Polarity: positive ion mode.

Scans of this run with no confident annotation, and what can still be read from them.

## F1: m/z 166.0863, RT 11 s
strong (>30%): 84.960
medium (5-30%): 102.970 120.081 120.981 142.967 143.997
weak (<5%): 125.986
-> The ion is C9H12NO2+. Some main peaks are unassigned, so the spectrum may be mixed.

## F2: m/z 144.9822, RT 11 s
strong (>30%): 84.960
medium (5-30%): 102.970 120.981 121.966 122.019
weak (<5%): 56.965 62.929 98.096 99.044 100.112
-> Reads as inorganic or metal-containing ion. Estimated probability 0.80.

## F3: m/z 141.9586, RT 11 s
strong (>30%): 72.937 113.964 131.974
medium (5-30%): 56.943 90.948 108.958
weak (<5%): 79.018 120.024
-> Reads as inorganic or metal-containing ion. Estimated probability 0.80.

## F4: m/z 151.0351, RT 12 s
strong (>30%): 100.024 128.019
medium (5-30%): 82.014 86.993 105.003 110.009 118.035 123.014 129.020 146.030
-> Reads as magnesium adduct ion (MgC5H7N2O2+). Estimated probability 0.79.

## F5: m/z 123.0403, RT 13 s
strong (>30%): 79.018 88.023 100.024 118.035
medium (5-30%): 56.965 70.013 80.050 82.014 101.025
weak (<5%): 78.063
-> Reads as magnesium adduct ion (MgC4H7N2O+). A better scan would help confirm this. Estimated probability 0.85.

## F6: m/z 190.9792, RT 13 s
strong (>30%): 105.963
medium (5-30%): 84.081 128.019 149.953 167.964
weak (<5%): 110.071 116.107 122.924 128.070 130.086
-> Reads as inorganic or metal-containing ion. Estimated probability 0.80.

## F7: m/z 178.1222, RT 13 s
strong (>30%): 84.081 [C5H10N+ loss of C6H6O] 119.049 [C8H7O+ loss of C3H9N] 172.952 178.123 [C11H16NO+ precursor]
medium (5-30%): 58.066 [C3H8N+ loss of C8H8O] 70.065 [C4H8N+ loss of C7H8O] 88.022 91.054 [C7H7+ loss of C4H9NO] 128.071 133.037
-> C11H16NO+; most likely C11H15NO as [M+H]+. No structure assigned. A better scan would help confirm this. Estimated probability 0.82.

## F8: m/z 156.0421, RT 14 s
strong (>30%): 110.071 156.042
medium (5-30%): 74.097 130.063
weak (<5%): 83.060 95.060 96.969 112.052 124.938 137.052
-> Reads as inorganic or metal-containing ion. A better scan would help confirm this. Estimated probability 0.78.

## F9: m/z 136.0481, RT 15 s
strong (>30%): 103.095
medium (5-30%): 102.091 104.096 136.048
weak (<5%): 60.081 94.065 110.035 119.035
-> Ion formula probably C4H7N3NaO+. This ion alone may not settle the call.

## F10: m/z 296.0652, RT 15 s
strong (>30%): 104.107 [C5H14NO+ choline]
medium (5-30%): 86.096 [C5H12N+] 169.986 236.993 [C5H11KO6P+ (piece *CCOP(=O)([O-])OCC(O)CO)] 296.066 [C8H20KNO6P+ precursor]
weak (<5%): 105.110
-> [M+K]+ of C8H20NO6P, probably Glycero-3-phosphocholine, C[N+](C)(C)CCOP(=O)([O-])OCC(O)CO. Estimated probability 0.78.
Chance of each structure for C8H20NO6P [M+K]+: Glycero-3-phosphocholine, C[N+](C)(C)CCOP(=O)([O-])OCC(O)CO: 78%; none of these: 22%

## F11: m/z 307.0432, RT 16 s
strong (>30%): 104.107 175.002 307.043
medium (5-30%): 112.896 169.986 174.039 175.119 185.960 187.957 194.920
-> Mass differences fit C5H8O4 to 175.002. Fragments with one fitting formula: 104.107 C5H14NO+.

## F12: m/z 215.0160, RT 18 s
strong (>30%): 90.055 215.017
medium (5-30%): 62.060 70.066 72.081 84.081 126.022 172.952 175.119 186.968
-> Formula candidates: C4H11N2O4S2+, score 0.48.

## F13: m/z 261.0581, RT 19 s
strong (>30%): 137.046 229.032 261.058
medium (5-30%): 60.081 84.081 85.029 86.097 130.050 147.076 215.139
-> Mass differences fit CH4O to 229.032. Fragments with one fitting formula: 137.046 C5H5N4O+, 130.050 C5H8NO3+, 85.029 C4H5O2+, 60.081 C3H10N+.

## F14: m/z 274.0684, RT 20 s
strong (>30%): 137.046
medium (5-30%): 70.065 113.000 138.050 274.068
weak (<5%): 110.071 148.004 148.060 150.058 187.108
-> Ion formula probably C9H17KNO6+. This ion alone may not settle the call.

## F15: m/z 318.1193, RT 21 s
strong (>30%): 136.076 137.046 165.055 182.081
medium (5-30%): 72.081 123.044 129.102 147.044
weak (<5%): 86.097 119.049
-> Fragments with one fitting formula: 137.046 C5H5N4O+, 136.076 C8H10NO+, 129.102 C6H13N2O+, 123.044 C7H7O2+, 72.081 C4H10N+. Formula candidates: C14H16N5O4+, score 0.31; C14H24NO3S2+, score 0.30.

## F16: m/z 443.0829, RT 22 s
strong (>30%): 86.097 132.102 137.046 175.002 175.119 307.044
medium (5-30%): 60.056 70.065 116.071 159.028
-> Fragments with one fitting formula: 137.046 C5H5N4O+, 132.102 C6H14NO2+, 116.071 C5H10NO2+, 86.097 C5H12N+, 70.065 C4H8N+.

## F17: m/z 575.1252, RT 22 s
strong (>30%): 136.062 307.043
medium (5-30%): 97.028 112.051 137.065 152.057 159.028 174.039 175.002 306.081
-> Fragments with one fitting formula: 136.062 C5H6N5+, 112.051 C4H6N3O+, 97.028 C5H5O2+. Formula candidates: C16H29N6O13P2+, score 0.09.

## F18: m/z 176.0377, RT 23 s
strong (>30%): 84.045 [C4H6NO+ loss of C2H4O2S] 130.032 [C5H8NOS+ loss of CH2O2] 160.076 176.038 [C6H10NO3S+ precursor]
medium (5-30%): 70.065 [C4H8N+ loss of C2H2O3S] 86.006 [C3H4NS+ loss of C3H6O3] 105.001 [C3H5O2S+ loss of C3H5NO] 112.022 [C5H6NS+ loss of CH2O2 + H2O] 116.071 [C5H10NO2+ loss of COS] 148.043 [C5H10NO2S+ loss of CO]
-> The ion is C6H10NO3S+. Class: Carboxylic acids and derivatives. Estimated probability 0.93.

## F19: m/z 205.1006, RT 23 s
strong (>30%): 85.029 [C4H5O2+ loss of C4H12N2S]
medium (5-30%): 60.081 [C3H10N+ loss of C5H7NO2S] 86.032 145.050
weak (<5%): 144.102 146.027
-> Ion formula probably C8H17N2O2S+. This ion alone may not settle the call. Estimated probability 0.66.

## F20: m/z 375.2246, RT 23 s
strong (>30%): 84.081 [C5H10N+] 129.102 [C6H13N2O+] 375.226 [C16H31N4O6+ precursor]
medium (5-30%): 72.081 [C4H10N+] 84.045 [C4H6NO+] 86.097 [C5H12N+] 130.086 [C6H12NO2+] 133.061 [C4H9N2O3+] 136.062 147.113 [C6H15N2O2+]
-> C16H31N4O6+; most likely C16H30N4O6 as [M+H]+. No structure assigned. Class: Polypeptides. Estimated probability 0.87.
Chance of each structure for C16H30N4O6 [M+H]+: aspartylleucyllysine, CC(C)CC(NC(=O)C(N)CC(=O)O)C(=O)NC(CCCCN)C(=O)O: 27%; aspartylisoleucyllysine, CCC(C)C(NC(=O)C(N)CC(=O)O)C(=O)NC(CCCCN)C(=O)O: 6%; leucylaspartyllysine, CC(C)CC(N)C(=O)NC(CC(=O)O)C(=O)NC(CCCCN)C(=O)O: 4%; none of these: 63%

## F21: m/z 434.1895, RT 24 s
strong (>30%): 169.097 [C8H13N2O2+] 434.189 [C17H32N5O4S2+ precursor]
medium (5-30%): 70.066 [C4H8N+] 72.081 [C4H10N+] 127.087 [C6H11N2O+] 132.077 [C4H10N3O2+] 201.069 323.158 [C12H27N4O2S2+ loss of C5H5NO2] 416.178 [C17H30N5O3S2+ loss of H2O]
weak (<5%): 272.143 [C12H22N3O2S+ loss of C5H10N2O2S]
-> C17H32N5O4S2+; most likely C17H31N5O4S2 as [M+H]+. No structure assigned. Class: Carboxylic acids and derivatives. Estimated probability 0.85.

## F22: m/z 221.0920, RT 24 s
strong (>30%): 85.029 [C4H5O2+ loss of C7H8N2O] 86.032 87.033 130.065 [C9H8N+ loss of C2H5NO3] 157.076 [C10H9N2+ loss of CH2O2 + H2O] 158.060 [C10H8NO+ loss of CH5NO2] 175.087 [C10H11N2O+ loss of CH2O2] 203.082 [C11H11N2O2+ loss of H2O]
medium (5-30%): 176.071 [C10H10NO2+ loss of CH3NO] 204.066 [C11H10NO3+ loss of NH3]
-> [M+H]+ of C11H12N2O3; best candidate, uncertain: Oxindolylalanine, NC(CC1C(=O)Nc2ccccc21)C(=O)O. Estimated probability 0.52.
Chance of each structure for C11H12N2O3 [M+H]+: Oxindolylalanine, NC(CC1C(=O)Nc2ccccc21)C(=O)O: 52%; none of these: 48%

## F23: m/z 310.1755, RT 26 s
strong (>30%): 70.065 [C4H8N+] 72.081 [C4H10N+] 160.076 [C10H10NO+ loss of C5H14N2O3] 213.124 [C10H17N2O3+ loss of C5H7NO] 310.176 [C15H24N3O4+ precursor]
medium (5-30%): 98.060 [C5H8NO+] 116.071 [C5H10NO2+ loss of C10H14N2O2] 126.055 [C6H8NO2+ loss of C9H16N2O2] 136.076 [C8H10NO+ loss of C7H14N2O3] 195.113 [C10H15N2O2+ loss of C5H9NO2]
-> [M+H]+ of C15H23N3O4; probably Pro-Pro-Pro, O=C(O)C1CCCN1C(=O)C1CCCN1C(=O)C1CCCN1 or a near isomer. Class: Polypeptides. Estimated probability 0.74.
Chance of each structure for C15H23N3O4 [M+H]+: Pro-Pro-Pro, O=C(O)C1CCCN1C(=O)C1CCCN1C(=O)C1CCCN1: 74%; none of these: 26%

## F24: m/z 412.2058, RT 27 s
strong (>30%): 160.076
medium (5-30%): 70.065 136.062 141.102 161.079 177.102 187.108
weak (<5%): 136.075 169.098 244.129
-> Fragments with one fitting formula: 141.102 C7H13N2O+, 136.062 C5H6N5+, 70.065 C4H8N+.

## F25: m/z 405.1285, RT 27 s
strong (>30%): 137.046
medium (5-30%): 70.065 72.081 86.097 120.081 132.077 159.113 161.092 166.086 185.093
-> Fragments with one fitting formula: 161.092 C6H13N2O3+, 159.113 C7H15N2O2+, 137.046 C5H5N4O+, 120.081 C8H10N+, 86.097 C5H12N+, 72.081 C4H10N+, 70.065 C4H8N+. Formula candidates: C13H22N6O7P+, score 0.09.

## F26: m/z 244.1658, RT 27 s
strong (>30%): 70.065 [C4H8N+ loss of C7H14N2O3] 84.081 [C5H10N+ loss of C6H12N2O3] 86.097 [C5H12N+ loss of C6H10N2O3] 112.051 [C4H6N3O+ loss of C7H16O2] 113.035 [C4H5N2O2+ loss of C7H17NO]
medium (5-30%): 116.071 [C5H10NO2+ loss of C6H12N2O] 127.050 [C5H7N2O2+ loss of C6H15NO] 129.103 [C6H13N2O+ loss of C5H9NO2] 147.113 [C6H15N2O2+ loss of C5H7NO] 244.166 [C11H22N3O3+ precursor]
-> [M+H]+ of C11H21N3O3; a weak lead is Lysylproline, NCCCCC(N)C(=O)N1CCCC1C(=O)O or something close to it. Class: Carboxylic acids and derivatives. Estimated probability 0.51.
Chance of each structure for C11H21N3O3 [M+H]+: prolyllysine, NCCCCC(NC(=O)C1CCCN1)C(=O)O: 16%; Lysylproline, NCCCCC(N)C(=O)N1CCCC1C(=O)O: 7%; none of these: 77%

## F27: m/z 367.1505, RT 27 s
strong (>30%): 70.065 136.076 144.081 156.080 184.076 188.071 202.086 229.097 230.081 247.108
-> Formula candidates: C17H23N2O7+, score 0.61. Assuming C17H23N2O7+: fragment formulas: 247.108 C13H15N2O3+, 230.081 C13H12NO3+, 229.097 C13H13N2O2+, 202.086 C12H12NO2+, 188.071 C11H10NO2+, 184.076 C12H10NO+, 156.080 C11H10N+, 144.081 C10H10N+, 136.076 C8H10NO+, 70.065 C4H8N+.

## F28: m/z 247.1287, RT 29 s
strong (>30%): 72.081 [C4H10N+ loss of C6H9NO5] 84.045 [C4H6NO+ loss of C6H13NO4] 118.086 [C5H12NO2+ loss of C5H7NO3]
medium (5-30%): 85.029 [C4H5O2+ loss of C6H14N2O3] 86.097 [C5H12N+ loss of C5H7NO5] 130.050 [C5H8NO3+ loss of C5H11NO2] 143.118 [C7H15N2O+ loss of C3H4O4] 184.097 [C9H14NO3+ loss of CH5NO2] 230.102 [C10H16NO5+ loss of NH3] 247.130 [C10H19N2O5+ precursor]
-> [M+H]+ of C10H18N2O5; best candidate, uncertain: gamma-glutamylvaline, CC(C)C(NC(=O)CCC(N)C(=O)O)C(=O)O. Class: Carboxylic acids and derivatives. Estimated probability 0.69.
Chance of each structure for C10H18N2O5 [M+H]+: gamma-glutamylvaline, CC(C)C(NC(=O)CCC(N)C(=O)O)C(=O)O: 69%; 2-amino-5-[[(1S)-1-carboxybutyl]amino]-5-oxopentanoic acid, CCCC(NC(=O)CCC(N)C(=O)O)C(=O)O: 4%; none of these: 27%

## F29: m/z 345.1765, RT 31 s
strong (>30%): 143.082 [C6H11N2O2+] 161.092 [C6H13N2O3+ loss of C8H12N2O3] 185.092 [C8H13N2O3+ loss of C6H12N2O3]
medium (5-30%): 70.066 [C4H8N+] 72.081 [C4H10N+] 86.060 [C4H8NO+] 86.097 [C5H12N+] 114.055 [C5H8NO2+] 115.087 [C5H11N2O+] 256.128 [C11H18N3O4+ loss of C3H7NO2]
-> [M+H]+ of C14H24N4O6; a weak lead is CC(=O)NC(C)C(=O)NC(C)C(=O)NC(C)C(=O)NC(C)C(=O)O or something close to it. Estimated probability 0.62.
Chance of each structure for C14H24N4O6 [M+H]+: CC(=O)NC(C)C(=O)NC(C)C(=O)NC(C)C(=O)NC(C)C(=O)O: 62%; none of these: 38%

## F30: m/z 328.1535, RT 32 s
strong (>30%): 104.107 [C5H14NO+] 184.073 [C5H15NO4P+ loss of C7H12O3]
medium (5-30%): 86.097 [C5H12N+] 125.000 [C2H6O4P+] 145.086 [C7H13O3+ loss of C5H14NO4P] 150.055 [C8H8NO2+ loss of C4H19O5P] 310.141 [C12H25NO6P+ loss of H2O] 328.152 [C12H27NO7P+ precursor]
weak (<5%): 60.081 70.065 [C4H8N+]
-> A weak lead: LPC 4:0, C12H26NO7P, [M+H]+. Estimated probability 0.62.
